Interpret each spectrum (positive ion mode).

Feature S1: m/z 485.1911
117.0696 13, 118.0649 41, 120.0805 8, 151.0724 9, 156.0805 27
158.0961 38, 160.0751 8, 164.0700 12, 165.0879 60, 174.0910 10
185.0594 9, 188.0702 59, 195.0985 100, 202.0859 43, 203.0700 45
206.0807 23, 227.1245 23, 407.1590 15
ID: Tentative composition C25H29N2O8+. (p = 0.51). Observed at 209 s.
Peaks:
  117.0696 C9H9+
  118.0649 C8H8N+
  120.0805 C8H10N+
  156.0805 C11H10N+
  158.0961 C11H12N+
  160.0751 C10H10NO+
  164.0700 C9H10NO2+
  174.0910 C11H12NO+
  185.0594 C12H9O2+
  188.0702 C11H10NO2+
  202.0859 C12H12NO2+
  203.0700 C12H11O3+
  206.0807 C11H12NO3+
  407.1590 C23H23N2O5+ (loss of C2H6O3)
Possible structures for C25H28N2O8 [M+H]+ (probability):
  CC(=O)OC(c1ccccc1)C(NC(=O)C1(N)CCC(O)(c2ccccc2)C1OC(C)=O)C(=O)O, p=0.17
  not listed, p=0.83

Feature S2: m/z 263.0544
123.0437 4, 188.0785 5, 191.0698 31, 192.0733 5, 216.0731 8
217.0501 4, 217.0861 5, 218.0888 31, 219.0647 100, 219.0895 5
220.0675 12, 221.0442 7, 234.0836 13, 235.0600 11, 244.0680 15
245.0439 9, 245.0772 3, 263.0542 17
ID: C13H11O6+; most likely C13H10O6 as [M+H]+. No structure assigned. (p = 0.81). Observed at 217 s.
Peaks:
  123.0437 C7H7O2+
  191.0698 C11H11O3+ (loss of C2O3)
  219.0647 C12H11O4+ (loss of CO2)
  221.0442 C11H9O5+ (loss of C2H2O)
  235.0600 C12H11O5+ (loss of CO)
  245.0439 C13H9O5+ (loss of H2O)
  263.0542 C13H11O6+ precursor

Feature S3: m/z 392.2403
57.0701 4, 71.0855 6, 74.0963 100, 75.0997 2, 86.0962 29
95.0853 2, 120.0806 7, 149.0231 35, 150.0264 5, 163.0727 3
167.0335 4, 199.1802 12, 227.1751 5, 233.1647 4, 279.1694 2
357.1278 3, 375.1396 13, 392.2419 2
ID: Low-mass fragments fit 120.0806 C8H10N+, 86.0962 C5H12N+, 74.0963 C4H12N+, 71.0855 C5H11+. Often a marker: 86.0962 (leucine or isoleucine immonium); isomers are possible. Observed at 222 s.

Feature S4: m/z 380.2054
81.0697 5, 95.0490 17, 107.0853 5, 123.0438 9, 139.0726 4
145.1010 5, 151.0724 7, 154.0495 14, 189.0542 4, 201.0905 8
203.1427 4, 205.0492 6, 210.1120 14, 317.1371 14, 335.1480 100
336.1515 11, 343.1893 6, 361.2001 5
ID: C20H30NO6+; most likely C20H26O6 as [M+NH4]+. No structure assigned. A better scan would help confirm this. (p = 0.72). Observed at 226 s.
Peaks:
  81.0697 C6H9+
  95.0490 C6H7O+
  107.0853 C8H11+
  123.0438 C7H7O2+
  145.1010 C11H13+
  154.0495 C7H8NO3+
  189.0542 C11H9O3+
  201.0905 C13H13O2+
  203.1427 C14H19O+
  205.0492 C11H9O4+
  210.1120 C11H16NO3+
  317.1371 C18H21O5+ (loss of C2H9NO)
  335.1480 C18H23O6+ (loss of C2H7N)

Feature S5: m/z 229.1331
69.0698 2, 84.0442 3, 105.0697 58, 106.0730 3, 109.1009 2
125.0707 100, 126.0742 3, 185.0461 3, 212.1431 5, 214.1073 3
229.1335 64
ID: C14H17N2O+; most likely C14H16N2O as [M+H]+. No structure assigned. (p = 0.87). Observed at 225 s.
Peaks:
  105.0697 C8H9+
  125.0707 C6H9N2O+
  229.1335 C14H17N2O+ precursor

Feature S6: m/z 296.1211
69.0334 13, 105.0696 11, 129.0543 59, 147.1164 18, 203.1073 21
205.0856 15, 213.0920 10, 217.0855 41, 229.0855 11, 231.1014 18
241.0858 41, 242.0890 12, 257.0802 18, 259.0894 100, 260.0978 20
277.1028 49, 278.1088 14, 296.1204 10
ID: Low-mass fragments fit 129.0543 C6H9O3+, 105.0696 C8H9+, 69.0334 C4H5O+. Observed at 234 s.

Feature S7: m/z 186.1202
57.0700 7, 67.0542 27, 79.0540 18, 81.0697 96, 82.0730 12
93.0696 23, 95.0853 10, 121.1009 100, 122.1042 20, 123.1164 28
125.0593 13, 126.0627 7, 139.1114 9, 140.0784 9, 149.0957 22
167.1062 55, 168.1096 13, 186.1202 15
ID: C10H17O3+; most likely C10H16O3 as [M+H]+. No structure assigned. The selected precursor is its M+1 isotope peak. (p = 0.88). Observed at 225 s.

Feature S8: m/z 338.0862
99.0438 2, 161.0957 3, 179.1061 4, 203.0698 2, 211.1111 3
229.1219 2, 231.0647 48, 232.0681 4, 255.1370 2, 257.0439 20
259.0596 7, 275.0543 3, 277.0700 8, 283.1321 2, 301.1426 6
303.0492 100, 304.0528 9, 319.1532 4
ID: Tentatively alternarian acid, COc1cc(O)c(C(=O)O)c(-c2c(C)cc(C(=O)O)oc2=O)c1 or a related isomer (C15H12O8, [M+NH4]+). (p = 0.62). Observed at 211 s.
Peaks:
  231.0647 C13H11O4+
  257.0439 C14H9O5+ (loss of CH7NO3)
  259.0596 C14H11O5+ (loss of CH5NO3)
  277.0700 C14H13O6+ (loss of CH3NO2)
  303.0492 C15H11O7+ (loss of H2O + NH3)
Possible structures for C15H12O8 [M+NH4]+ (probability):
  alternarian acid, COc1cc(O)c(C(=O)O)c(-c2c(C)cc(C(=O)O)oc2=O)c1, p=0.41
  COc1cc(O)cc(-c2c(C)cc(C(=O)O)oc2=O)c1C(=O)O, p=0.06
  COc1cc(O)c2c(=O)oc(C(=O)O)c(C(C)=CC(=O)O)c2c1, p=0.05
  COc1cc(O)c(C(=O)O)c(-c2c(C)cc(=O)oc2C(=O)O)c1, p=0.03
  not listed, p=0.45

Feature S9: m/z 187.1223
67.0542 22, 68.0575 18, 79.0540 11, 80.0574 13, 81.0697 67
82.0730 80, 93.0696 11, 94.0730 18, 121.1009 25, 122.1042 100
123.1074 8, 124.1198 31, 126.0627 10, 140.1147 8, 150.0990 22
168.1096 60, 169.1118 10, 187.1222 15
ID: Tentative composition C12H15N2+. This ion alone may not settle the call. Some main peaks are unassigned, so the spectrum may be mixed. Observed at 199 s.

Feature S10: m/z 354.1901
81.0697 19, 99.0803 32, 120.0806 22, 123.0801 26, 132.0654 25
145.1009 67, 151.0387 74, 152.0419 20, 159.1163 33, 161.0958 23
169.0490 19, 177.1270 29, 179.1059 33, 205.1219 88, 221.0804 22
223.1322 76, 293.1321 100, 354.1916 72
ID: Tentative composition C18H28NO6+. (p = 0.85). Observed at 205 s.
Peaks:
  81.0697 C6H9+
  99.0803 C6H11O+
  120.0806 C8H10N+
  123.0801 C8H11O+
  132.0654 C5H10NO3+
  145.1009 C11H13+
  151.0387 C8H7O3+
  159.1163 C12H15+
  161.0958 C11H13O+
  169.0490 C8H9O4+
  177.1270 C12H17O+
  179.1059 C11H15O2+
  205.1219 C13H17O2+
  221.0804 C12H13O4+
  223.1322 C13H19O3+
  354.1916 C18H28NO6+ precursor

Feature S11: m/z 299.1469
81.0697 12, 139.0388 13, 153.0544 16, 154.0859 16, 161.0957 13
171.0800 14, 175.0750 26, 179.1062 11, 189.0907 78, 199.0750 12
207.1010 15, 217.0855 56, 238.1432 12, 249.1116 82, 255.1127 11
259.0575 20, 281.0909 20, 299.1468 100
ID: Tentative composition C13H24NaO6+. This ion alone may not settle the call. Observed at 228 s.

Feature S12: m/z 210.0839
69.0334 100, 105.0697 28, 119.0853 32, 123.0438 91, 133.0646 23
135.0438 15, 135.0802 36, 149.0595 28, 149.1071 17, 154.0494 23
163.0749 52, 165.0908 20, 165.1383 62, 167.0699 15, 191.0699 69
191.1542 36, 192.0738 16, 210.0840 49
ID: Tentative composition C11H13O4+. The selected precursor is its M+1 isotope peak. (p = 0.88). Observed at 209 s.

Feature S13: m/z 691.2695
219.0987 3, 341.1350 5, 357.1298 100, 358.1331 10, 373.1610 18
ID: Ranked ion formulas (unconfirmed): C36H44NaO12+, score 0.17. Observed at 226 s.

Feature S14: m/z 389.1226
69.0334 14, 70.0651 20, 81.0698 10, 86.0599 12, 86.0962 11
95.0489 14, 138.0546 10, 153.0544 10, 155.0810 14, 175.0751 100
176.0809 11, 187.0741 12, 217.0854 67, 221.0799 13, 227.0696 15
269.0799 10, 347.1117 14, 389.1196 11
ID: Neutral losses: C2H2O to 347.1117, C6H10O5 to 227.0696. Low-mass fragments fit 155.0810 C7H11N2O2+, 153.0544 C8H9O3+, 138.0546 C7H8NO2+, 95.0489 C6H7O+, 86.0962 C5H12N+, 86.0599 C4H8NO+, 81.0698 C6H9+, 70.0651 C4H8N+, 69.0334 C4H5O+. Often a marker: 70.0651 (proline immonium); isomers are possible. Observed at 206 s.

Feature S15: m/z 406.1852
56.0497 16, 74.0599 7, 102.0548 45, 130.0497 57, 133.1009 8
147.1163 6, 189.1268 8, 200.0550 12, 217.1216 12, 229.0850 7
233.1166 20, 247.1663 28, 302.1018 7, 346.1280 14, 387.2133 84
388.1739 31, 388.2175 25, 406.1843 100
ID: C21H28NO7+; most likely C21H27NO7 as [M+H]+. No structure assigned. (p = 0.94). Observed at 213 s.
Peaks:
  56.0497 C3H6N+
  74.0599 C3H8NO+
  102.0548 C4H8NO2+
  130.0497 C5H8NO3+
  133.1009 C10H13+
  147.1163 C11H15+
  189.1268 C13H17O+
  200.0550 C8H10NO5+
  217.1216 C14H17O2+
  229.0850 C14H13O3+
  233.1166 C14H17O3+
  302.1018 C16H16NO5+
  346.1280 C18H20NO6+ (loss of C3H8O)
  388.1739 C21H26NO6+ (loss of H2O)
  406.1843 C21H28NO7+ precursor

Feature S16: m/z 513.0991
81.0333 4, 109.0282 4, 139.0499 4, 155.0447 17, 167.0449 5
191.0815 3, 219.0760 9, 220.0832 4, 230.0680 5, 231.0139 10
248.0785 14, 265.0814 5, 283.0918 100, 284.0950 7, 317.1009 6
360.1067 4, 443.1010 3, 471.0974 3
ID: C21H25N2O9S2+; most likely C21H24N2O9S2 as [M+H]+. No structure assigned. (p = 0.80). Observed at 210 s.
Peaks:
  81.0333 C5H5O+
  155.0447 C6H7N2O3+
  167.0449 C7H7N2O3+
  219.0760 C11H11N2O3+
  248.0785 C12H12N2O4+•
Possible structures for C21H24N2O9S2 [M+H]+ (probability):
  Pretrichodermamide F, COc1ccc(C2SSC34CC5(O)C(O)C=CC(O)C5ON3C(=O)C2N(C)C4=O)c(O)c1OC, p=0.21
  not listed, p=0.79

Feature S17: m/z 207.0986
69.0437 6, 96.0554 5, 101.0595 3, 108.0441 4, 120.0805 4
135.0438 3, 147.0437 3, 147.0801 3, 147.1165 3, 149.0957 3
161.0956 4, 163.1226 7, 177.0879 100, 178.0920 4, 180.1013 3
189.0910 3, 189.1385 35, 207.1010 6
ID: Tentative composition C10H16NaO3+. A better scan would help confirm this. (p = 0.79). Observed at 231 s.
Peaks:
  177.0879 C9H14NaO2+ (loss of CH2O)
  207.1010 C10H16NaO3+ precursor

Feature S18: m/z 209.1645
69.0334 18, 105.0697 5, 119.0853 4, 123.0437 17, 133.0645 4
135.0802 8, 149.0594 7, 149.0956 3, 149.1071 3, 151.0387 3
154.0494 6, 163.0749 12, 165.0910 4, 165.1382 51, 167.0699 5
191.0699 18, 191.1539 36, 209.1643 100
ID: Tentative composition C12H21N2O+. (p = 0.81). Observed at 212 s.
Peaks:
  69.0334 C4H5O+
  105.0697 C8H9+
  119.0853 C9H11+ (loss of C3H10N2O)
  135.0802 C9H11O+ (loss of C3H10N2)
  149.0956 C10H13O+ (loss of C2H8N2)
  149.1071 C9H13N2+ (loss of C3H8O)
  165.1382 C10H17N2+ (loss of C2H4O)
  191.1539 C12H19N2+ (loss of H2O)
  209.1643 C12H21N2O+ precursor

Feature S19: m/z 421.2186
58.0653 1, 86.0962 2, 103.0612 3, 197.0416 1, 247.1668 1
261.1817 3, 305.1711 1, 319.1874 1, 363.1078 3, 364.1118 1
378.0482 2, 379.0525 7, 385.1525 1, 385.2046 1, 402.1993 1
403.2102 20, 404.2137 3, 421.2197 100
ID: The ion is C21H34NaO7+. A better scan would help confirm this. Observed at 224 s.

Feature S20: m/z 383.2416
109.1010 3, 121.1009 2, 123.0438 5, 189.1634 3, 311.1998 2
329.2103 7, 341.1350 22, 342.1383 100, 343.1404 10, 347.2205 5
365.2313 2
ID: C21H35O6+; most likely C21H34O6 as [M+H]+. No structure assigned. Some main peaks are unassigned, so the spectrum may be mixed. Observed at 218 s.

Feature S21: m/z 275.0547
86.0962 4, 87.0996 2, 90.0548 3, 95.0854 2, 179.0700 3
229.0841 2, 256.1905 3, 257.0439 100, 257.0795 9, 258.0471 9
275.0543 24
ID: Tentative composition C14H11O6+. (p = 0.67). Observed at 225 s.
Peaks:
  257.0439 C14H9O5+ (loss of H2O)
  275.0543 C14H11O6+ precursor

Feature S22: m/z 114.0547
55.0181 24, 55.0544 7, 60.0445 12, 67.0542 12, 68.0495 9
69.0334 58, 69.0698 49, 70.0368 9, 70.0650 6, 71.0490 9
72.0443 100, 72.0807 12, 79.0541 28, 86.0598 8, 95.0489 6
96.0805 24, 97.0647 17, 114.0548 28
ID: C5H8NO2+; most likely C5H7NO2 as [M+H]+. No structure assigned. (p = 0.71). Observed at 205 s.
Peaks:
  55.0181 C3H3O+ (loss of C2H5NO)
  55.0544 C4H7+ (loss of CHNO2)
  60.0445 C2H6NO+ (loss of C3H2O)
  68.0495 C4H6N+ (loss of CH2O2)
  69.0334 C4H5O+ (loss of CH3NO)
  70.0650 C4H8N+ (loss of CO2)
  71.0490 C4H7O+ (loss of HNCO)
  72.0443 C3H6NO+ (loss of C2H2O)
  86.0598 C4H8NO+ (loss of CO)
  114.0548 C5H8NO2+ precursor
Possible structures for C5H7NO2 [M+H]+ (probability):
  Glutarimide, O=C1CCCC(=O)N1, p=0.27
  3-methyl-1H-pyrrole-2,5-diol, Cc1cc(O)[nH]c1O, p=0.04
  not listed, p=0.69

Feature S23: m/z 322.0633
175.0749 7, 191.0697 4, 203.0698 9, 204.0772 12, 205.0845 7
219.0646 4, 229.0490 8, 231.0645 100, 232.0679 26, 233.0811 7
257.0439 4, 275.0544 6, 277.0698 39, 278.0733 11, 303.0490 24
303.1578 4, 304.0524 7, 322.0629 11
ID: C15H13O8+; most likely C15H12O8 as [M+H]+. No structure assigned. The selected precursor is its M+1 isotope peak. (p = 0.86). Observed at 228 s.

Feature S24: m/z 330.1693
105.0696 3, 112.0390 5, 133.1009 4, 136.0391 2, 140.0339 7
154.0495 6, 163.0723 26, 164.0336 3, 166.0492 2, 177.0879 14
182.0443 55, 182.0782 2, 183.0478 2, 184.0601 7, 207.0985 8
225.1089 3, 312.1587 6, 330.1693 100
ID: C19H24NO4+; most likely C19H23NO4 as [M+H]+. No structure assigned. (p = 0.71). Observed at 230 s.
Peaks:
  105.0696 C8H9+
  112.0390 C5H6NO2+
  133.1009 C10H13+
  136.0391 C7H6NO2+
  140.0339 C6H6NO3+
  154.0495 C7H8NO3+
  164.0336 C8H6NO3+
  182.0443 C8H8NO4+
  184.0601 C8H10NO4+
  312.1587 C19H22NO3+ (loss of H2O)
  330.1693 C19H24NO4+ precursor

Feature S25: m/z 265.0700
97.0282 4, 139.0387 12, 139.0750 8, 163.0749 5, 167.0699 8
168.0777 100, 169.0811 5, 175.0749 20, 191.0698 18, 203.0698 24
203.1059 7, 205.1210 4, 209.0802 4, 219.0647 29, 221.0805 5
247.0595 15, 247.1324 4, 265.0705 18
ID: C13H13O6+; most likely C13H12O6 as [M+H]+. No structure assigned. (p = 0.80). Observed at 223 s.
Peaks:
  97.0282 C5H5O2+
  139.0387 C7H7O3+
  163.0749 C10H11O2+
  167.0699 C9H11O3+ (loss of C4H2O3)
  175.0749 C11H11O2+ (loss of C2H2O4)
  191.0698 C11H11O3+ (loss of C2H2O3)
  203.0698 C12H11O3+ (loss of CH2O3)
  219.0647 C12H11O4+ (loss of CH2O2)
  221.0805 C12H13O4+ (loss of CO2)
  247.0595 C13H11O5+ (loss of H2O)
  265.0705 C13H13O6+ precursor

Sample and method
Acquired on: Q Exactive
Preparation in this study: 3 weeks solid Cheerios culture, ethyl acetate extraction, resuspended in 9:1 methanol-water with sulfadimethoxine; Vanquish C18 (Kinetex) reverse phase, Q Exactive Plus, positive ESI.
This injection: method: C18 reverse phase, positive ESI, Q Exactive; run type: pooled QC
Study: Chemical and Genetic Fungal Diversity
Tags: LCMS, ALTERNARIA
